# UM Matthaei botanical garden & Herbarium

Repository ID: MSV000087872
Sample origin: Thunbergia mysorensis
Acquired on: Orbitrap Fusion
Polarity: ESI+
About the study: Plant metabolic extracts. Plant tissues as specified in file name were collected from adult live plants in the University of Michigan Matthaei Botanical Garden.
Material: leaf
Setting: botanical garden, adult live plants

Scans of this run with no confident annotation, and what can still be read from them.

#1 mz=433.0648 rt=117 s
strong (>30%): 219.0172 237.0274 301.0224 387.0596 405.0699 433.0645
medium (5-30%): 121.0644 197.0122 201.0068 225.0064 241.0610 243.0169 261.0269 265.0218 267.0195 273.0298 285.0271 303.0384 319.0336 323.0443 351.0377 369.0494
Likely metal adduct ion. (p = 0.73)

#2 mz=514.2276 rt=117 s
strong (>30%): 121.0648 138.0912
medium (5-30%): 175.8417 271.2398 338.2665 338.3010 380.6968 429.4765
Tentative composition C24H36NO11+. A better scan would help confirm this. (p = 0.80).
Peaks: 121.0648 = C8H9O+

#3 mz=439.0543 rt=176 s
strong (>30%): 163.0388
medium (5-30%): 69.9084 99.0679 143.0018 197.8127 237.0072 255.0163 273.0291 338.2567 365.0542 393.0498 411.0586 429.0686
Reads as calcium adduct ion (CaC17H19O11+). (p = 0.75)

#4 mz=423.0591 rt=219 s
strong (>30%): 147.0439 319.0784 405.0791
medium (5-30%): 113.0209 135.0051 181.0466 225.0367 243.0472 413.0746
Reads as calcium adduct ion (CaC17H19O10+). A better scan would help confirm this. (p = 0.71)

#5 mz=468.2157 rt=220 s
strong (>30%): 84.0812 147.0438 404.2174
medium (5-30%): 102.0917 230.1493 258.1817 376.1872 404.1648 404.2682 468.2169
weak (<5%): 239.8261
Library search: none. Tentative formulas, best first: C22H34N3O6S+ (score 0.57, explains 81%). Top candidate: [M+H]+ of C22H33N3O6S. Under C22H34N3O6S+: fragment formulas: 404.2174 C21H30N3O5+, 404.1648 C20H26N3O4S+, 376.1872 C19H26N3O5+, 258.1817 C12H24N3O3+, 230.1493 C10H20N3O3+, 147.0438 C9H7O2+, 102.0917 C5H12NO+, 84.0812 C5H10N+.

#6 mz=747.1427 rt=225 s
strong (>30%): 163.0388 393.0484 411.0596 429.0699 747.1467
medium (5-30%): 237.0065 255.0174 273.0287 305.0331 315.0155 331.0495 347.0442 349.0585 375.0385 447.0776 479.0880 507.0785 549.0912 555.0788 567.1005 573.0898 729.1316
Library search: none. Tentative formulas, best first: C22H39N2O22S2+ (score 0.20, explains 100%). Neutral losses: H2O to 729.1316.

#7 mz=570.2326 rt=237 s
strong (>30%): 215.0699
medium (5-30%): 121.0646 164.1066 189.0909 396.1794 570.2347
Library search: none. Tentative formulas, best first: C30H36NO10+ (score 0.81, explains 94%). Under C30H36NO10+: peaks explained: 396.1794 C23H26NO5+, 215.0699 C13H11O3+, 189.0909 C12H13O2+, 164.1066 C10H14NO+, 121.0646 C8H9O+.

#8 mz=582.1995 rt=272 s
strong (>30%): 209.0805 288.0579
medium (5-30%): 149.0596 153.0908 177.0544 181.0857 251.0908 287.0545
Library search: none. Tentative formulas, best first: C27H36NO11S+ (score 0.20, explains 100%).
